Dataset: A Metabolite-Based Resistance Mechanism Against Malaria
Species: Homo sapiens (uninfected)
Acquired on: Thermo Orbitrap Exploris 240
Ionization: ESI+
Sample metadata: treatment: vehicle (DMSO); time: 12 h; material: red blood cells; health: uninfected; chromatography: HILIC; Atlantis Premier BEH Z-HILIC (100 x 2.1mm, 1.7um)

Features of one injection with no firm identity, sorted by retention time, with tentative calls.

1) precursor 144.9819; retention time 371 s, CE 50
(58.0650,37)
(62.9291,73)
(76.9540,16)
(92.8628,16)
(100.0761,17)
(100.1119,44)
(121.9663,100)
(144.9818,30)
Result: Likely inorganic or metal-containing ion. A better scan would help confirm this. The spectrum may be mixed.

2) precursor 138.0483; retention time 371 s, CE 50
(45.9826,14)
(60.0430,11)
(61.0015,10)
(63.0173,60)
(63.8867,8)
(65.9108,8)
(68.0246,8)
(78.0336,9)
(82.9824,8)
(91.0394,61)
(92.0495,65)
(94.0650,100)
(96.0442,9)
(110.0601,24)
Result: Neutral losses: C2H5NO2 to 63.0173. The spectrum may be mixed.

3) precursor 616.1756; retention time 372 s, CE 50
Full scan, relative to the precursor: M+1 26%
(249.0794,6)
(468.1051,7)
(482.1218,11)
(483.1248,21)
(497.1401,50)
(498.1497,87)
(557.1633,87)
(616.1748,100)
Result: Ranked ion formulas (unconfirmed): C35H29F3NO4S+ (100% of fragment height).

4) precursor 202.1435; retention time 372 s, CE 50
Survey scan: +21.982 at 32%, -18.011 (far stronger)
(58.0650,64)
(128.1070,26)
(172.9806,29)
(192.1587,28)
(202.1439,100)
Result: Likely formula C10H19NO3 ([M+H]+, ion C10H20NO3+).
Fragment ions: 202.1439 C10H20NO3+ precursor; 128.1070 C7H14NO+; 58.0650 C3H8N+

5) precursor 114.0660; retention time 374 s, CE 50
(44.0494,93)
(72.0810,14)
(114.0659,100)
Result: Likely Creatinine, CN1CC(=O)NC1=N (C4H7N3O, [M+H]+). Class: Carboxylic acids and derivatives.
Fragment ions: 114.0659 C4H8N3O+ precursor; 44.0494 C2H6N+
Structure candidates for C4H7N3O [M+H]+, most likely first: Creatinine, CN1CC(=O)NC1=N 0.86; none of these 0.14

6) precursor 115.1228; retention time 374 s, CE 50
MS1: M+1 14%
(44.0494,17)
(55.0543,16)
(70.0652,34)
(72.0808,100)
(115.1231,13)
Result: Likely formula C6H14N2 ([M+H]+, ion C6H15N2+).
Fragment ions: 115.1231 C6H15N2+ precursor; 72.0808 C4H10N+; 70.0652 C4H8N+; 55.0543 C4H7+; 44.0494 C2H6N+
Structure candidates for C6H14N2 [M+H]+, most likely first: 2,4,5-trimethylimidazolidine, CC1NC(C)C(C)N1 0.05; 2-methyl-1,3-diazepane, CC1NCCCCN1 0.04; N'-ethenylbutane-1,4-diamine, C=CNCCCCN 0.04; 2-(aziridin-1-yl)-2-methylpropan-1-amine, CC(C)(CN)N1CC1 0.03; none of these 0.84

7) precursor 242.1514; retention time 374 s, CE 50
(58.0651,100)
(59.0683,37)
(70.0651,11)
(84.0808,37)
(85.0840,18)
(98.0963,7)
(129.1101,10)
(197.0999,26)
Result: Low-mass fragments fit 98.0963 C6H12N+, 84.0808 C5H10N+, 70.0651 C4H8N+, 58.0651 C3H8N+. The spectrum may be mixed.

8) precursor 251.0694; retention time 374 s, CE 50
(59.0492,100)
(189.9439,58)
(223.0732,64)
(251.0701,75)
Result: The ion is C8H15N2O5S+. A better scan would help confirm this.

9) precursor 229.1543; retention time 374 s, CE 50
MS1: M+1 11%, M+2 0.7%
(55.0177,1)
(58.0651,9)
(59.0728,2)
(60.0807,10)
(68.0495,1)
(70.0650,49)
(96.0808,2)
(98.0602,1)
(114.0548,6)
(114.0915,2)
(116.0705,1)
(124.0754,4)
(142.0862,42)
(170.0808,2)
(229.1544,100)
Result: [M]+ of C11H21N2O3; best candidate, uncertain: Tmap, CC(C(=O)N1CCCC1C(=O)[O-])[N+](C)(C)C. Class: Carboxylic acids and derivatives.
Fragment ions: 229.1544 C11H21N2O3+ precursor; 142.0862 C7H12NO2+; 124.0754 C7H10NO+; 114.0915 C6H12NO+; 114.0548 C5H8NO2+; 96.0808 C6H10N+; 70.0650 C4H8N+; 60.0807 C3H10N+; 58.0651 C3H8N+
Structure candidates for C11H20N2O3 [M]+, most likely first: Tmap, CC(C(=O)N1CCCC1C(=O)[O-])[N+](C)(C)C 0.70; none of these 0.30

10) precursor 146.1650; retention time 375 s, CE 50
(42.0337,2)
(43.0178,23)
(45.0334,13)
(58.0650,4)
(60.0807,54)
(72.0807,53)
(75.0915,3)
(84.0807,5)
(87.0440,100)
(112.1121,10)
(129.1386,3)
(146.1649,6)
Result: The ion is C7H20N3+. The spectrum may be mixed.

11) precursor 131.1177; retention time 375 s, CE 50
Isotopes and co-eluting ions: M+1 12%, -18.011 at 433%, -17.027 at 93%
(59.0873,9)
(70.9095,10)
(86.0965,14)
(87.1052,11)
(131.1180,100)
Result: Likely formula C6H14N2O ([M+H]+, ion C6H15N2O+).

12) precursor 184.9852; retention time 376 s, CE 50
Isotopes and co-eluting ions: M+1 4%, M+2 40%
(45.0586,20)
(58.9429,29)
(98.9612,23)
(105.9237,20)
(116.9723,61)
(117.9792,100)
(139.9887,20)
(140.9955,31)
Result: Likely inorganic or metal-containing ion.

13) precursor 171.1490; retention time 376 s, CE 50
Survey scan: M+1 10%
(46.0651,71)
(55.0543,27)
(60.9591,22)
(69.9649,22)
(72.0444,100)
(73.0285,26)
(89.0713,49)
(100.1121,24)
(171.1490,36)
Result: Likely 3-Cyclohexyl-1,1-dimethylurea, CN(C)C(=O)NC1CCCCC1 (C9H18N2O, [M+H]+). Class: Organic carbonic acids and derivatives.
Fragment ions: 171.1490 C9H19N2O+ precursor; 100.1121 C6H14N+ from *NC1CCCCC1; 89.0713 C3H9N2O+; 72.0444 C3H6NO+; 55.0543 C4H7+; 46.0651 C2H8N+
Structure candidates for C9H18N2O [M+H]+, most likely first: 3-Cyclohexyl-1,1-dimethylurea, CN(C)C(=O)NC1CCCCC1 0.88; none of these 0.12

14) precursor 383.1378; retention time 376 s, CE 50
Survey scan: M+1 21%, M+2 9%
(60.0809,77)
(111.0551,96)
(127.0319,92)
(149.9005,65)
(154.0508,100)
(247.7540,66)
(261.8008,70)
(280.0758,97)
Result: Best ion formula, uncertain: C16H23N4O5S+. A better scan would help confirm this.
Fragment ions: 280.0758 C14H16O4S+•; 127.0319 C5H7N2S+; 111.0551 C5H7N2O+; 60.0809 C3H10N+

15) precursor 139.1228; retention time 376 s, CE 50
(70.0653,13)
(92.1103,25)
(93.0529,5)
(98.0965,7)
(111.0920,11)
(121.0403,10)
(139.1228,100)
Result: The ion is C8H15N2+. The spectrum may be mixed.

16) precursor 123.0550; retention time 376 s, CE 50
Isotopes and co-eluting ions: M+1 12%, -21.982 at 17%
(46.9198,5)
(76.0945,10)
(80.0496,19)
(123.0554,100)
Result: Likely formula C6H6N2O ([M+H]+, ion C6H7N2O+).
Fragment ions: 123.0554 C6H7N2O+ precursor; 80.0496 C5H6N+
Structure candidates for C6H6N2O [M+H]+, most likely first: Nicotinamide, NC(=O)c1cccnc1 0.43; Isonicotinamide, NC(=O)c1ccncc1 0.11; 4H-pyrrolo[1,2-e][1,2,5]oxadiazine, C1=NOc2cccn2C1 0.07; none of these 0.39

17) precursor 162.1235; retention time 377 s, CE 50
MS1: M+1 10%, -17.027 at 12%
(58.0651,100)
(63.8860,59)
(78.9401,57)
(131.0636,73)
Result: The ion is C6H16N3O2+. A better scan would help confirm this.

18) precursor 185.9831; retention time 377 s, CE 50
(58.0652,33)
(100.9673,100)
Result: Likely inorganic or metal-containing ion. A better scan would help confirm this. The spectrum may be mixed.

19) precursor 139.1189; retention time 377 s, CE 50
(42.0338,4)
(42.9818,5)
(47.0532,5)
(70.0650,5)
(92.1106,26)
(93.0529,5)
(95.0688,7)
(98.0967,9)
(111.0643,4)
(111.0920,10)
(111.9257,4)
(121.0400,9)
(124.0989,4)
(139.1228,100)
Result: Not annotated. The spectrum may be mixed.

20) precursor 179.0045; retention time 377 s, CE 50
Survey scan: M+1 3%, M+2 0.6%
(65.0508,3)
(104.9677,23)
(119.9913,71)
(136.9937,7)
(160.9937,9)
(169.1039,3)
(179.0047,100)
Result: Neutral losses: H2O to 160.9937, C2H2O to 136.9937.

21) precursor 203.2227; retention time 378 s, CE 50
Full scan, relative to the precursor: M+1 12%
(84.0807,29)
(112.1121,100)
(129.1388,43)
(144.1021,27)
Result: Likely formula C10H26N4 ([M+H]+, ion C10H27N4+). Much of the strong signal is not assigned to this ion.

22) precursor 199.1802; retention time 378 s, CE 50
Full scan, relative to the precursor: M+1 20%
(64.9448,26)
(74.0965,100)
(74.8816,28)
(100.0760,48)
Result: Likely formula C11H22N2O ([M+H]+, ion C11H23N2O+). Class: Organic carbonic acids and derivatives.
Fragment ions: 100.0760 C5H10NO+; 74.0965 C4H12N+
Structure candidates for C11H22N2O [M+H]+, most likely first: 3-cyclohexyl-1,1-diethylurea, CCN(CC)C(=O)NC1CCCCC1 0.37; none of these 0.63
